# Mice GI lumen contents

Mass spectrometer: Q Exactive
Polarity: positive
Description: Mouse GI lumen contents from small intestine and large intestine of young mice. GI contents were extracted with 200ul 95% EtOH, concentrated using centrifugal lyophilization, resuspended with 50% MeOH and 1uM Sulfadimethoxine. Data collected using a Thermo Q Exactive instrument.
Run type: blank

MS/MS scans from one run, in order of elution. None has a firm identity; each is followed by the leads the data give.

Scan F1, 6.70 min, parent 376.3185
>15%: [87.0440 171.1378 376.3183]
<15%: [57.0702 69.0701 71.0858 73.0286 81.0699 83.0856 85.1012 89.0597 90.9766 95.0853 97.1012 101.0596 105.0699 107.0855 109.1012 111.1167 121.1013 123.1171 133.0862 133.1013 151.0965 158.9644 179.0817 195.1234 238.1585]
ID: Low-mass fragments fit 171.1378 C10H19O2+, 151.0965 C6H15O4+, 133.1013 C10H13+, 133.0862 C6H13O3+, 111.1167 C8H15+, 109.1012 C8H13+, 107.0855 C8H11+, 105.0699 C8H9+, 101.0596 C5H9O2+, 97.1012 C7H13+, 95.0853 C7H11+, 89.0597 C4H9O2+, 87.0440 C4H7O2+, 85.1012 C6H13+, 83.0856 C6H11+, 81.0699 C6H9+, 73.0286 C3H5O2+, 71.0858 C5H11+, 69.0701 C5H9+, 57.0702 C4H9+. Commonly read as 133.0862 (polyethylene glycol unit), 89.0597 (polyethylene glycol unit), though other structures fit. No confident formula. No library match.

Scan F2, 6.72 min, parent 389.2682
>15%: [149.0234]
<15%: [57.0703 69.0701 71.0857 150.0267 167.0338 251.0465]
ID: Ion C24H37O4+, likely [M+H]+ of C24H36O4; structure open. Class: Benzene and substituted derivatives.
Peak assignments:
57.0703 = C4H9+
69.0701 = C5H9+
71.0857 = C5H11+
149.0234 = C8H5O3+
167.0338 = C8H7O4+
Ranked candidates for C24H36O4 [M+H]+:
2-O-(2-cyclohexylethyl) 1-O-octyl benzene-1,2-dicarboxylate, CCCCCCCCOC(=O)c1ccccc1C(=O)OCCC1CCCCC1: 14%
CCCCC(CC)COC(=O)c1ccccc1C(=O)OCCC1CCCCC1: 14%
2-O-(2-ethylcyclohexyl) 1-O-octyl benzene-1,2-dicarboxylate, CCCCCCCCOC(=O)c1ccccc1C(=O)OC1CCCCC1CC: 5%
something else: 67%

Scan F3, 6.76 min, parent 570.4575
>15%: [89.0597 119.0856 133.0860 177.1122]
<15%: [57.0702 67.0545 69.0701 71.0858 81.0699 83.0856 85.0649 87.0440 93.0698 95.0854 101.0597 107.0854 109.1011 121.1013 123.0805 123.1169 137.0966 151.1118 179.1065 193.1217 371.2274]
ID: Best ion formula, uncertain: C29H64NO9+.
Peak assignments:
57.0702 = C4H9+
67.0545 = C5H7+
69.0701 = C5H9+
71.0858 = C5H11+
81.0699 = C6H9+
83.0856 = C6H11+
85.0649 = C5H9O+
87.0440 = C4H7O2+
89.0597 = C4H9O2+
93.0698 = C7H9+
95.0854 = C7H11+
101.0597 = C5H9O2+
107.0854 = C8H11+
109.1011 = C8H13+
119.0856 = C9H11+
123.0805 = C8H11O+
133.0860 = C6H13O3+
137.0966 = C9H13O+
151.1118 = C10H15O+
177.1122 = C8H17O4+
179.1065 = C11H15O2+
193.1217 = C12H17O2+
371.2274 = C16H35O9+

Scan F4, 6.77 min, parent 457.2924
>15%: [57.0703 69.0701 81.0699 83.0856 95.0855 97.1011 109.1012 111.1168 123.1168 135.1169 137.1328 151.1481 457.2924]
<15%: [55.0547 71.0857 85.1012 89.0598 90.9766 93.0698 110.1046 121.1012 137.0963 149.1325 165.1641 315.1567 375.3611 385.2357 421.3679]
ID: Best ion formula, uncertain: C26H42NaO5+. This ion alone may not settle the call.
Peak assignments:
55.0547 = C4H7+
57.0703 = C4H9+
69.0701 = C5H9+
71.0857 = C5H11+
81.0699 = C6H9+
83.0856 = C6H11+
85.1012 = C6H13+
93.0698 = C7H9+
95.0855 = C7H11+
97.1011 = C7H13+
109.1012 = C8H13+
111.1168 = C8H15+
135.1169 = C10H15+
137.0963 = C9H13O+
137.1328 = C10H17+
149.1325 = C11H17+
151.1481 = C11H19+
165.1641 = C12H21+
315.1567 = C17H24NaO4+
385.2357 = C22H34NaO4+ (C4H8O lost)
457.2924 = C26H42NaO5+ precursor

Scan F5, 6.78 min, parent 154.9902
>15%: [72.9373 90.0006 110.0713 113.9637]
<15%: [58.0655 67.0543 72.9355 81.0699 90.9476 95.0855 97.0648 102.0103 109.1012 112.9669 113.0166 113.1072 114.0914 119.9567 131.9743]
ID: Reads as iron adduct ion (FeC4H7N2O+).

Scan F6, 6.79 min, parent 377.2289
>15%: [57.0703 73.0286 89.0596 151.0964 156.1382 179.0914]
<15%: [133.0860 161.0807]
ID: Low-mass fragments fit 156.1382 C9H18NO+, 151.0964 C6H15O4+, 133.0860 C6H13O3+, 89.0596 C4H9O2+, 73.0286 C3H5O2+, 57.0703 C4H9+. Commonly read as 89.0596 (polyethylene glycol unit), though other structures fit. Candidate ion formulas, none certain: C17H33N2O7+ 0.11. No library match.

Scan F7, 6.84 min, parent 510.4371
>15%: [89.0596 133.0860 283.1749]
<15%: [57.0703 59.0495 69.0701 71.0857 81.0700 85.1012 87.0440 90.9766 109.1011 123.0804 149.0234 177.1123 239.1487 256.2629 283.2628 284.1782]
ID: Best ion formula, uncertain: C27H60NO7+.
Peak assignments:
57.0703 = C4H9+
59.0495 = C3H7O+
69.0701 = C5H9+
71.0857 = C5H11+
81.0700 = C6H9+
85.1012 = C6H13+
87.0440 = C4H7O2+
109.1011 = C8H13+
123.0804 = C8H11O+
239.1487 = C10H23O6+
256.2629 = C16H34NO+
283.1749 = C12H27O7+
Ranked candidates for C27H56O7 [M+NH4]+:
CCCCCCCCCCCCCCCOCCOCCOCCOCCOCCOCCO: 50%
something else: 50%

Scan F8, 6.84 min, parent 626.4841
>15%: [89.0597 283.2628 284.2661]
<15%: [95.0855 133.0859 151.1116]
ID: Likely CCCCCCCCCCCCCCCC(=O)OCCOCCOCCOCCOCCOCCOCCOCCO or a close isomer (C32H64O10, [M+NH4]+). Class: Fatty Acyls.
Peak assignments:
89.0597 = C4H9O2+
95.0855 = C7H11+
133.0859 = C6H13O3+
151.1116 = C10H15O+
283.2628 = C18H35O2+
Ranked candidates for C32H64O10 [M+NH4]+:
CCCCCCCCCCCCCCCC(=O)OCCOCCOCCOCCOCCOCCOCCOCCO: 77%
something else: 23%

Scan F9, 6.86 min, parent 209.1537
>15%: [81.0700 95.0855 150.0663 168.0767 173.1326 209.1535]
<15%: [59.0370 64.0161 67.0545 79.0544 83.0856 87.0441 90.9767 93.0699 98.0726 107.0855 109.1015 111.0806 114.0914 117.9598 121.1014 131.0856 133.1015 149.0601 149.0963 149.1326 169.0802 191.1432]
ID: Ion formula C13H21O2+; adduct and structure open.

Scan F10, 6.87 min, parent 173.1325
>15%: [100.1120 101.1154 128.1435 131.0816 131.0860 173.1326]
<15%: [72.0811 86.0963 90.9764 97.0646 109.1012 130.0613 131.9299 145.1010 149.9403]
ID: Best ion formula, uncertain: C13H17+. Possibly formed in the source. Some main peaks are unassigned, so the spectrum may be mixed.

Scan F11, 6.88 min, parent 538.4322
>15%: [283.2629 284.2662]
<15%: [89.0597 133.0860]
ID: Likely CCCCCCCCCCCCCCCC(=O)OCCOCCOCCOCCOCCOCCO or a close isomer (C28H56O8, [M+NH4]+). Class: Fatty Acyls.
Peak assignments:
283.2629 = C18H35O2+
Ranked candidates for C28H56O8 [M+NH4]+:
CCCCCCCCCCCCCCCC(=O)OCCOCCOCCOCCOCCOCCO: 72%
something else: 28%

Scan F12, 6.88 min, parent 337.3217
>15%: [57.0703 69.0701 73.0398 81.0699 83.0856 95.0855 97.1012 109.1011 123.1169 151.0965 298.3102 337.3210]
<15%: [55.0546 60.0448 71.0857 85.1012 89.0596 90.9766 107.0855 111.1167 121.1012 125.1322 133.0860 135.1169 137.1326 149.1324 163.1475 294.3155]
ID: Mass differences fit HNCO to 294.3155. Low-mass fragments fit 149.1324 C11H17+, 137.1326 C10H17+, 135.1169 C10H15+, 133.0860 C6H13O3+, 125.1322 C9H17+, 111.1167 C8H15+, 109.1011 C8H13+, 107.0855 C8H11+, 97.1012 C7H13+, 95.0855 C7H11+, 89.0596 C4H9O2+, 85.1012 C6H13+, 83.0856 C6H11+, 81.0699 C6H9+, 73.0398 C2H5N2O+, 71.0857 C5H11+, 69.0701 C5H9+, 60.0448 C2H6NO+, 57.0703 C4H9+, 55.0546 C4H7+. Commonly read as 133.0860 (polyethylene glycol unit), 89.0596 (polyethylene glycol unit), though other structures fit. No confident formula. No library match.

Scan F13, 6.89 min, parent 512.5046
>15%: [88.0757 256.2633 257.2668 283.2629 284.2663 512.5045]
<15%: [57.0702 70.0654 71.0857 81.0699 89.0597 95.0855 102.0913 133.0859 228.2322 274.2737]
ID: Low-mass fragments fit 102.0913 C5H12NO+, 95.0855 C7H11+, 89.0597 C4H9O2+, 88.0757 C4H10NO+, 81.0699 C6H9+, 71.0857 C5H11+, 70.0654 C4H8N+, 57.0702 C4H9+. Candidate ion formulas, none certain: C32H66NO3+ 0.47. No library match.

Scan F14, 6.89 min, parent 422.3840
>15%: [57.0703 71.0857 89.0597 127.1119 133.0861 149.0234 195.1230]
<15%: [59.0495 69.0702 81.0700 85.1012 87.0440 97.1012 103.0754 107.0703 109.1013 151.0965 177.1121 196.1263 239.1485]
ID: Best ion formula, uncertain: C23H52NO5+.
Peak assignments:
57.0703 = C4H9+
59.0495 = C3H7O+
69.0702 = C5H9+
71.0857 = C5H11+
81.0700 = C6H9+
85.1012 = C6H13+
87.0440 = C4H7O2+
97.1012 = C7H13+
103.0754 = C5H11O2+
107.0703 = C4H11O3+
109.1013 = C8H13+
127.1119 = C8H15O+
151.0965 = C6H15O4+
195.1230 = C8H19O5+

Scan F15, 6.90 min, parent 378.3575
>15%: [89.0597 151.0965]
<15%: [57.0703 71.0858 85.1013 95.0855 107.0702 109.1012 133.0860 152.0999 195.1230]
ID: Tentatively 2-[2-(2-pentadecoxyethoxy)ethoxy]ethanol, CCCCCCCCCCCCCCCOCCOCCOCCO or a related isomer (C21H44O4, [M+NH4]+). Class: Organooxygen compounds.
Peak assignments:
57.0703 = C4H9+
71.0858 = C5H11+
85.1013 = C6H13+
95.0855 = C7H11+
107.0702 = C4H11O3+
109.1012 = C8H13+
151.0965 = C6H15O4+
Ranked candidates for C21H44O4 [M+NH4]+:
2-[2-(2-pentadecoxyethoxy)ethoxy]ethanol, CCCCCCCCCCCCCCCOCCOCCOCCO: 62%
something else: 38%

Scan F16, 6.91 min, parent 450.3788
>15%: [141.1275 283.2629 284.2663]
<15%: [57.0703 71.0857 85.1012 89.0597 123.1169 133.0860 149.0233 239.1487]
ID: Ion formula C24H52NO6+; adduct and structure open. Some main peaks are unassigned, so the spectrum may be mixed.

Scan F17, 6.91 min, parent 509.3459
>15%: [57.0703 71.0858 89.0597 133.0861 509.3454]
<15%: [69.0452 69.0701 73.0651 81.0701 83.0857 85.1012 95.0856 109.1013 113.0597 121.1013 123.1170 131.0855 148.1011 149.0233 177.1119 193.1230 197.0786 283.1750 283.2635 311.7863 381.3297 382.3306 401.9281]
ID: Low-mass fragments fit 133.0861 C6H13O3+, 131.0855 C10H11+, 113.0597 C6H9O2+, 109.1013 C8H13+, 95.0856 C7H11+, 89.0597 C4H9O2+, 85.1012 C6H13+, 83.0857 C6H11+, 81.0701 C6H9+, 73.0651 C4H9O+, 71.0858 C5H11+, 69.0701 C5H9+, 69.0452 C3H5N2+, 57.0703 C4H9+. Commonly read as 133.0861 (polyethylene glycol unit), 89.0597 (polyethylene glycol unit), though other structures fit. Candidate ion formulas, none certain: C29H49O7+ 0.43. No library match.

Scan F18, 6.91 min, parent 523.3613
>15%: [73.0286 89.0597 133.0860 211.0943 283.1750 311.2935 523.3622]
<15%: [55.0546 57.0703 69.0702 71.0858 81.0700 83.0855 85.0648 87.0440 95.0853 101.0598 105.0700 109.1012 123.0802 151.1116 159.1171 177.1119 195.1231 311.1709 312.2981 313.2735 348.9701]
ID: Best ion formula, uncertain: C28H52NaO7+.
Peak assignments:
55.0546 = C4H7+
57.0703 = C4H9+
69.0702 = C5H9+
71.0858 = C5H11+
73.0286 = C3H5O2+
81.0700 = C6H9+
83.0855 = C6H11+
85.0648 = C5H9O+
87.0440 = C4H7O2+
95.0853 = C7H11+
101.0598 = C5H9O2+
105.0700 = C8H9+
109.1012 = C8H13+
123.0802 = C8H11O+
151.1116 = C10H15O+
159.1171 = C12H15+
195.1231 = C8H19O5+
211.0943 = C9H16NaO4+
283.1750 = C12H27O7+
311.2935 = C20H39O2+
313.2735 = C19H37O3+
523.3622 = C28H52NaO7+ precursor

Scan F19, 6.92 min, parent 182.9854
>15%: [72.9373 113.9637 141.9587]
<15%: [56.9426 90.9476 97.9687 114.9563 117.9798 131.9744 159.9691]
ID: Reads as inorganic or metal-containing ion.
